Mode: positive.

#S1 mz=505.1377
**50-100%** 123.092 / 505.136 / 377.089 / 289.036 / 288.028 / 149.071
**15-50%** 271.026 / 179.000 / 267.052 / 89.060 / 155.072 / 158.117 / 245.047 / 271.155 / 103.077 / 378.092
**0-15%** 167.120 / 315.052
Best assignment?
By mass alone: 123.092 C7H11N2+, 103.077 C5H11O2+, 89.060 C4H9O2+. Often a marker: 89.060 (polyethylene glycol unit); isomers are possible. Elutes at 3.4 min.

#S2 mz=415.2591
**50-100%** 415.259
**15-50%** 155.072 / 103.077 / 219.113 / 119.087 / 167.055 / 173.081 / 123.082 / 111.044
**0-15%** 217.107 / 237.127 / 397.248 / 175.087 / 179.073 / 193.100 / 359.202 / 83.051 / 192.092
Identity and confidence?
Precursor loses H2O to 397.248. By mass alone: 83.051 C5H7O+. Elutes at 5.2 min.

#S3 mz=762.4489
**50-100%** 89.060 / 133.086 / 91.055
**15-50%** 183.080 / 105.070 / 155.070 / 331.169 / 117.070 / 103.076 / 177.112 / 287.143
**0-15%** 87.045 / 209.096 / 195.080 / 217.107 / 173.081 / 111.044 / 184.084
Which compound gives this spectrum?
By mass alone: 117.070 C9H9+, 105.070 C8H9+, 91.055 C7H7+, 89.060 C4H9O2+, 87.045 C4H7O2+. Often a marker: 91.055 (benzyl or tropylium), 89.060 (polyethylene glycol unit); isomers are possible. Elutes at 6.0 min.

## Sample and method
Species: Homo sapiens
Mass spectrometer: Q Exactive
Preparation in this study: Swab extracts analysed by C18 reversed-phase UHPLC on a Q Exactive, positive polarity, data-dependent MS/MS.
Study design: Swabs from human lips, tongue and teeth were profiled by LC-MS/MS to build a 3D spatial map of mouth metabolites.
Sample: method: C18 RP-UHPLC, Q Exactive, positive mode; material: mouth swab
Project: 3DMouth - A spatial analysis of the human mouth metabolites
Keywords: Human, Swab, Mouth, Teeth
